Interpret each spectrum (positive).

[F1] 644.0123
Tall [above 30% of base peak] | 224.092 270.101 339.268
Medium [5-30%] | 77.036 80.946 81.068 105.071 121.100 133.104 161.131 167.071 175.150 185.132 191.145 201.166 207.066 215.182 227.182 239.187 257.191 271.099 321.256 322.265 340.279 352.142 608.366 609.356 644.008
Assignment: Low-mass fragments fit 105.071 C8H9+. It comes off at 327 s.

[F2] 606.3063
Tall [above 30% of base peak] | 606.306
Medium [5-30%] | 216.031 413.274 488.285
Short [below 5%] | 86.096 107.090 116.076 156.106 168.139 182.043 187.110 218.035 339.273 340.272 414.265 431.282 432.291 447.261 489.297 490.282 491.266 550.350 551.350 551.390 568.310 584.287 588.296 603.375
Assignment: Losses from the precursor: H2O to 588.296. Low-mass fragments fit 86.096 C5H12N+. Possible markers: 86.096 (leucine or isoleucine immonium). Ranked ion formulas (unconfirmed): C30H49NNaO8S+ (score 0.29, explains 86%). It comes off at 342 s.

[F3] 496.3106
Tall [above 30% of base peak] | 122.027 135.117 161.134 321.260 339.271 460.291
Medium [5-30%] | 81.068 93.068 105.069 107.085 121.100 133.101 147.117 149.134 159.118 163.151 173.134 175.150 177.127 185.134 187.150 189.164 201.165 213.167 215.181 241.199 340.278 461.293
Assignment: [M+H]+ of C27H45NO5S; a weak lead is Cys-UDCA, CC(CCC(=O)NC(CS)C(=O)O)C1CCC2C3C(O)CC4CC(O)CCC4(C)C3CCC12C or something close to it. Class: Steroids and steroid derivatives. It comes off at 302 s.
Annotated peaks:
  105.069: C8H9+
  121.100: C9H13+
  122.027: C3H8NO2S+
  133.101: C10H13+
  135.117: C10H15+
  147.117: C11H15+
  149.134: C11H17+
  159.118: C12H15+
  161.134: C12H17+
  173.134: C13H17+
  175.150: C13H19+
  177.127: C12H17O+
  185.134: C14H17+
  187.150: C14H19+
  189.164: C14H21+
  201.165: C15H21+
  215.181: C16H23+
  321.260: C24H33+
  460.291: C27H42NO3S+

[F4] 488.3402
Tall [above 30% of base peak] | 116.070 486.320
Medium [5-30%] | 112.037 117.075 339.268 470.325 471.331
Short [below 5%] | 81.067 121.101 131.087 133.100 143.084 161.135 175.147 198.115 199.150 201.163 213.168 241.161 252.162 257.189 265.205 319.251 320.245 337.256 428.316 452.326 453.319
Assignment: Ion formula probably C29H46NO5+. A better scan would help confirm this. It comes off at 292 s.

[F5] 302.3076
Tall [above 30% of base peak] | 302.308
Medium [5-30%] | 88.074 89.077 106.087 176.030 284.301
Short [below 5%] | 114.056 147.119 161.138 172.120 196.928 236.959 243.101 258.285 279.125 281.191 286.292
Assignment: Ion formula probably C18H40NO2+. A better scan would help confirm this. It comes off at 327 s.

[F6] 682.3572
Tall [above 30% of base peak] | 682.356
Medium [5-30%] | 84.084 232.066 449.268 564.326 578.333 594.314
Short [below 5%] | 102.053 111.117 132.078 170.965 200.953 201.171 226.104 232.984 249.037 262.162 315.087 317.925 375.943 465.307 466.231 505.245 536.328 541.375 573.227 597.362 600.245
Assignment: Ion formula probably C36H53NNaO10+. Another ion of the same compound would help confirm this. It comes off at 327 s.
Annotated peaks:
  111.117: C8H15+
  132.078: C7H11NNa+
  226.104: C9H17NNaO4+
  232.066: C5H14NO9+
  249.037: C10H10NaO6+
  262.162: C19H20N+
  536.328: C29H46NO8+
  564.326: C30H46NO9+
  594.314: C34H44NO8+
  682.356: precursor

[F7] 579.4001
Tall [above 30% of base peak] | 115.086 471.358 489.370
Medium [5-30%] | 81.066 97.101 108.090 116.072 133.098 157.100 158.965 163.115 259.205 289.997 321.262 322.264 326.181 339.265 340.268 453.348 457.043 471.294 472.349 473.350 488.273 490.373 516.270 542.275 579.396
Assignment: Low-mass fragments fit 116.072 C5H10NO2+, 115.086 C5H11N2O+, 97.101 C7H13+. Ranked ion formulas (unconfirmed): C32H55N2O7+ (score 0.12, explains 74%). It comes off at 275 s.

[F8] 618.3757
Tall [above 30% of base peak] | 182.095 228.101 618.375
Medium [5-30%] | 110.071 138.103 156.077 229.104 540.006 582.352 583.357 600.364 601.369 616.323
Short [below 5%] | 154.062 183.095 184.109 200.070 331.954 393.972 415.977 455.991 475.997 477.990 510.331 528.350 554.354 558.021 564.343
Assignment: Ion formula probably C33H52N3O8+. It comes off at 280 s.
Annotated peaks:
  110.071: C5H8N3+
  138.103: C7H12N3+
  156.077: C6H10N3O2+
  182.095: C8H12N3O2+
  582.352: C33H48N3O6+
  600.364: C33H50N3O7+
  618.375: precursor

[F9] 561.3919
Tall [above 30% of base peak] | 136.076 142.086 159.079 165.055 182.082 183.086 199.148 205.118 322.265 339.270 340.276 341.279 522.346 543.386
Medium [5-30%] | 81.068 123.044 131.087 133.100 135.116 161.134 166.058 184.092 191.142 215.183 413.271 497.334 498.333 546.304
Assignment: Ion formula probably C32H53N2O6+. A better scan would help confirm this. It comes off at 301 s.
Annotated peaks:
  123.044: C7H7O2+
  131.087: C10H11+
  136.076: C8H10NO+
  142.086: C7H12NO2+
  161.134: C12H17+
  165.055: C9H9O3+
  182.082: C9H12NO3+
  183.086: C6H15O6+
  191.142: C8H19N2O3+
  199.148: C15H19+
  205.118: C8H17N2O4+
  341.279: C19H37N2O3+
  497.334: C31H45O5+
  543.386: C32H51N2O5+

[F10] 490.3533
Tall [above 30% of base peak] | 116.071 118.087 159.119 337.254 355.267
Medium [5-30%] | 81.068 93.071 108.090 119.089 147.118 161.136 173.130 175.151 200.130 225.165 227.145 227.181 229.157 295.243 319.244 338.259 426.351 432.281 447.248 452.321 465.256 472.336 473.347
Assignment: Ion formula C29H48NO5+; adduct and structure open. It comes off at 301 s.

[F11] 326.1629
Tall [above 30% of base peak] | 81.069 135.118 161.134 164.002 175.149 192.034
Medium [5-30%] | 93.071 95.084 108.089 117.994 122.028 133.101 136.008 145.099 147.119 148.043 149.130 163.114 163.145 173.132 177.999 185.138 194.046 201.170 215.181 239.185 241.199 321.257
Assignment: Low-mass fragments fit 161.134 C12H17+, 147.119 C11H15+, 135.118 C10H15+, 93.071 C7H9+. It comes off at 304 s.

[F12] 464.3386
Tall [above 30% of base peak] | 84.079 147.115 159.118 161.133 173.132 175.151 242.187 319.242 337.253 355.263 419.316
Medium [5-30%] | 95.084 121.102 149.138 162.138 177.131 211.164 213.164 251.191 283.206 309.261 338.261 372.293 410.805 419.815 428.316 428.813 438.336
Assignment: Ion formula probably C27H46NO5+. It comes off at 345 s.
Annotated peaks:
  121.102: C9H13+
  159.118: C12H15+
  161.133: C12H17+
  213.164: C16H21+
  319.242: C24H31+
  337.253: C24H33O+
  355.263: C24H35O2+
  372.293: C24H38NO2+
  419.316: C26H43O4+
  428.316: C27H42NO3+

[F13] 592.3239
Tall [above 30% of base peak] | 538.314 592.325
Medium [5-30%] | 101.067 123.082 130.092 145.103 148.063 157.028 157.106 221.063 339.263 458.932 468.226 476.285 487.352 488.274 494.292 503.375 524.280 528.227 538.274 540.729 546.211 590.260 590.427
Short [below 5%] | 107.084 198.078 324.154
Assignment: Ion formula probably C33H47NNaO7+. Another ion of the same compound would help confirm this. It comes off at 276 s.
Annotated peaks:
  123.082: C8H11O+
  145.103: C11H13+
  198.078: C9H12NO4+
  476.285: C30H38NO4+
  538.314: C30H45NNaO6+
  592.325: precursor

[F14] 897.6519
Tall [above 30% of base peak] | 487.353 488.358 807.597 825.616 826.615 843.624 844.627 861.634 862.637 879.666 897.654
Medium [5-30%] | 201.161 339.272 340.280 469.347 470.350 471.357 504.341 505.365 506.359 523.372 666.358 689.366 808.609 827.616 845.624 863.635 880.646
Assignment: Losses from the precursor: 2 H2O to 861.634, 3 H2O to 843.624. It comes off at 344 s.

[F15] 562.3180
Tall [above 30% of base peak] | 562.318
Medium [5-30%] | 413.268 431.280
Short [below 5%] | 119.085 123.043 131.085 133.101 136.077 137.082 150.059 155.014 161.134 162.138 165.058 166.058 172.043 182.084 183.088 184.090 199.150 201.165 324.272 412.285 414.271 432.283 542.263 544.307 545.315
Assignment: Ion formula probably C29H49NNaO6S+. Class: Steroids and steroid derivatives. It comes off at 295 s.
Annotated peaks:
  123.043: C5H8NaO2+
  136.077: C8H10NO+
  137.082: C5H13O4+
  150.059: C5H12NO2S+
  161.134: C12H17+
  165.058: C6H13O3S+
  182.084: C9H12NO3+
  183.088: C6H15O6+
  199.150: C15H19+
  201.165: C15H21+
  544.307: C29H47NNaO5S+
  562.318: precursor

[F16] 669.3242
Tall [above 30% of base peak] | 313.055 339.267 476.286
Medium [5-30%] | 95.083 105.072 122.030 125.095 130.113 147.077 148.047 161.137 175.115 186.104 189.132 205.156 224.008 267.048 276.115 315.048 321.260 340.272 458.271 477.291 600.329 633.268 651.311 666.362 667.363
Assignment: Low-mass fragments fit 147.077 C5H11N2O3+. Ranked ion formulas (unconfirmed): C30H50N6O7PS+ (score 0.21, explains 96%). It comes off at 304 s.

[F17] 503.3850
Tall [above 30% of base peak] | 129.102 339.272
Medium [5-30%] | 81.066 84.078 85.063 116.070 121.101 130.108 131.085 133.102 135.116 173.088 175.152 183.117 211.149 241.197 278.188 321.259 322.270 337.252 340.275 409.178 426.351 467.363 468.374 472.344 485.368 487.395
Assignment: Ion formula probably C30H51N2O4+. Class: Steroids and steroid derivatives. It comes off at 305 s.
Candidates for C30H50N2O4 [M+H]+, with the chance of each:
  CC(=O)N1CCN(C(=O)CCC(C)C2CCC3C4C(O)CC5CC(O)CCC5(C)C4CCC23C)CC1 7%
  CC(CCC(=O)N1CCC(C(N)=O)CC1)C1CCC2C3C(O)CC4CC(O)CCC4(C)C3CCC12C 4%
  not listed 89%
Annotated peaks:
  116.070: C5H10NO2+
  121.101: C9H13+
  129.102: C6H13N2O+
  133.102: C10H13+
  183.117: C14H15+
  211.149: C16H19+
  241.197: C18H25+
  337.252: C19H33N2O3+
  467.363: C30H47N2O2+
  472.344: C29H46NO4+

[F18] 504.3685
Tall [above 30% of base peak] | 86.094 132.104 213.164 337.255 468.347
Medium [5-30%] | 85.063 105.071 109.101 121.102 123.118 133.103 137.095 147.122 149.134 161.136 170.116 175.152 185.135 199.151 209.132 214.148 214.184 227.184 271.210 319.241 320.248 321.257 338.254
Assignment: Ion formula C30H50NO5+; adduct and structure open. Much of the strong signal is not assigned to this ion. It comes off at 327 s.

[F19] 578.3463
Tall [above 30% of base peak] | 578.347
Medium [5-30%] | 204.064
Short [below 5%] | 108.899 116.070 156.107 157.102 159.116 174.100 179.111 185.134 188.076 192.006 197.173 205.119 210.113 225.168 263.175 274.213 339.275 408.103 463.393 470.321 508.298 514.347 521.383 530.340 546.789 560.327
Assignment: Likely Tyr-CDCA, CC(CCC(=O)NC(Cc1ccc(O)cc1)C(=O)O)C1CCC2C3C(O)CC4CC(O)CCC4(C)C3CCC12C or a close isomer (C33H49NO6, [M+Na]+). Class: Steroids and steroid derivatives. A better scan would help confirm this. It comes off at 294 s.
Candidates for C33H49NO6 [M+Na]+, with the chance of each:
  Tyr-CDCA, CC(CCC(=O)NC(Cc1ccc(O)cc1)C(=O)O)C1CCC2C3C(O)CC4CC(O)CCC4(C)C3CCC12C 12%
  Tyr-HDCA, CC(CCC(=O)NC(Cc1ccc(O)cc1)C(=O)O)C1CCC2C3CC(O)C4CC(O)CCC4(C)C3CCC12C (in silico) 5%
  not listed 83%
Annotated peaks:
  116.070: C5H10NO2+
  157.102: C12H13+
  185.134: C14H17+
  204.064: C9H11NNaO3+
  578.347: precursor

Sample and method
Mass spectrometer: maXis
Material: synthetic conjugated bile acid mixture (bile acids CA, CDCA, DCA, HDCA, UDCA, muricholic acids with amino acids)
Method: maXis Q-ToF LC-MS/MS
Run type: standard
Study: Synthetic Conjugated Bile Acid Mixtures qtof
